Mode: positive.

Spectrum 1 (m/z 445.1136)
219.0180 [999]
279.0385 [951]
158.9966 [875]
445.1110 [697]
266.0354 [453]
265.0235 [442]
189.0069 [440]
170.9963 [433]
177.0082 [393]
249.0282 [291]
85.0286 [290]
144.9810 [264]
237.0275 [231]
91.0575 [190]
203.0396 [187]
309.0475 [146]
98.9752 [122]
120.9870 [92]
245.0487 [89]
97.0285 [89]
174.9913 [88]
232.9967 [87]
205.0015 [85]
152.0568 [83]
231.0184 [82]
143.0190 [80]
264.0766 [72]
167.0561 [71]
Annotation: Likely metal adduct ion. Confidence 0.57. Eluted at 16 s.

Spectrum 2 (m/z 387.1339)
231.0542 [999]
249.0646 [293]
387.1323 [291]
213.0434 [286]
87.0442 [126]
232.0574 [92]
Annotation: Formula candidates: C15H23N4O6S+ (score 0.10, explains 100%). By mass alone: 87.0442 C4H7O2+. Eluted at 122 s.

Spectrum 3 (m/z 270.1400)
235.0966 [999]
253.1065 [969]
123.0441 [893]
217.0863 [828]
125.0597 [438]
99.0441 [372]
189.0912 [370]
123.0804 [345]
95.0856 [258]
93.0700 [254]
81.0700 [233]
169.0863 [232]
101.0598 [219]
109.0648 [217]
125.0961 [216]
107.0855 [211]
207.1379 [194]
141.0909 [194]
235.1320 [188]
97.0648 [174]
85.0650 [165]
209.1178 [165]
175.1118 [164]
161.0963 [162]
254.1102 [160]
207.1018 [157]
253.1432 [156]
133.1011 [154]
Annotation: No confident match or formula. Eluted at 132 s.

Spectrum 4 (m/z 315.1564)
149.0599 [999] [C9H9O2+]
121.0285 [807] [C7H5O2+]
107.0492 [370] [C7H7O+]
209.0598 [284]
105.0336 [183] [C7H5O+]
161.0962 [135] [C11H13O+]
278.2191 [125]
81.0701 [122] [C6H9+]
159.0807 [119] [C11H11O+]
150.0632 [108]
279.1361 [99]
93.0700 [98] [C7H9+]
95.0857 [95] [C7H11+]
107.0857 [85] [C8H11+]
67.0546 [84] [C5H7+]
109.1012 [80] [C8H13+]
185.0962 [79] [C13H13O+]
69.0702 [72] [C5H9+]
137.0598 [71] [C8H9O2+]
125.0962 [70] [C8H13O+]
296.2298 [65]
99.0805 [64] [C6H11O+]
111.0805 [63] [C7H11O+]
83.0857 [60] [C6H11+]
71.0859 [60] [C5H11+]
133.0648 [59] [C9H9O+]
97.1012 [56] [C7H13+]
122.0318 [56]
Annotation: Best ion formula, uncertain: C17H24NaO4+. Another ion of the same compound would help confirm this. Confidence 0.86. Eluted at 176 s.

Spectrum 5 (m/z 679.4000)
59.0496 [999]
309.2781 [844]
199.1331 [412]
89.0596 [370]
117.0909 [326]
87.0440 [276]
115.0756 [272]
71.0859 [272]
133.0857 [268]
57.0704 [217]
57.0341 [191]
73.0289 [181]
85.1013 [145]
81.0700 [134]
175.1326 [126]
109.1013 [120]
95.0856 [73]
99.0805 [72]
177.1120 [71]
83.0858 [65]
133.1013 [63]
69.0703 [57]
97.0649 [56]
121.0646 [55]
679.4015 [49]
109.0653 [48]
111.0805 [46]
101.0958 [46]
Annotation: By mass alone: 133.1013 C10H13+, 109.1013 C8H13+, 95.0856 C7H11+, 89.0596 C4H9O2+, 87.0440 C4H7O2+, 85.1013 C6H13+, 83.0858 C6H11+, 81.0700 C6H9+, 73.0289 C3H5O2+, 71.0859 C5H11+, 69.0703 C5H9+, 59.0496 C3H7O+, 57.0704 C4H9+, 57.0341 C3H5O+. Commonly read as 89.0596 (polyethylene glycol unit), though other structures fit. Eluted at 328 s.

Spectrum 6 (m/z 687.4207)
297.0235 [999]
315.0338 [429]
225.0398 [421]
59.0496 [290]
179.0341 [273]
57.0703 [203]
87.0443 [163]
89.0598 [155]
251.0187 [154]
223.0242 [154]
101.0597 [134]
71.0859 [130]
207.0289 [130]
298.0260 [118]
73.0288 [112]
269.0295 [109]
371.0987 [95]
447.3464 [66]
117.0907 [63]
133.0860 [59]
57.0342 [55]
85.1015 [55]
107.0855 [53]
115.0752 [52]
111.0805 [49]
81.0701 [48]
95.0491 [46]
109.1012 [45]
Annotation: Formula candidates: C36H64O10P+ (score 0.09, explains 100%). By mass alone: 107.0855 C8H11+, 89.0598 C4H9O2+, 87.0443 C4H7O2+, 85.1015 C6H13+, 73.0288 C3H5O2+, 71.0859 C5H11+, 59.0496 C3H7O+, 57.0703 C4H9+, 57.0342 C3H5O+. Commonly read as 89.0598 (polyethylene glycol unit), though other structures fit. Eluted at 339 s.

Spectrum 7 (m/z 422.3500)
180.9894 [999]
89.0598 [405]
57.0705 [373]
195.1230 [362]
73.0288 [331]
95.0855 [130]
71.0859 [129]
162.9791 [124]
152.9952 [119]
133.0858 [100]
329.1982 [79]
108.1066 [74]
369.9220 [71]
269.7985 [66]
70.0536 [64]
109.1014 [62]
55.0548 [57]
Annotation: By mass alone: 109.1014 C8H13+, 95.0855 C7H11+, 89.0598 C4H9O2+, 73.0288 C3H5O2+, 71.0859 C5H11+, 57.0705 C4H9+, 55.0548 C4H7+. Commonly read as 89.0598 (polyethylene glycol unit), though other structures fit. Eluted at 362 s.

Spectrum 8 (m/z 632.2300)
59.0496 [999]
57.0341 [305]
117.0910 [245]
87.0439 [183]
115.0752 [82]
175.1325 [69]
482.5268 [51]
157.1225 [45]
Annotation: Formula candidates: C38H34NO8+ (score 0.10, explains 89%). By mass alone: 87.0439 C4H7O2+, 59.0496 C3H7O+, 57.0341 C3H5O+. Eluted at 391 s.

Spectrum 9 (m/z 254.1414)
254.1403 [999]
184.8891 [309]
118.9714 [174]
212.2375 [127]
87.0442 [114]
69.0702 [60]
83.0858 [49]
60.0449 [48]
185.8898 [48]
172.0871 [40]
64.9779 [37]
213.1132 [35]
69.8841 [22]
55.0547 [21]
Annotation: By mass alone: 83.0858 C6H11+, 69.0702 C5H9+, 60.0449 C2H6NO+, 55.0547 C4H7+. Eluted at 457 s.

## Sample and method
Organism: Homo sapiens
Acquired on: Q Exactive
Time: day 2
Extract: ethanol-water (9:1)
Material: arm skin swab
Method: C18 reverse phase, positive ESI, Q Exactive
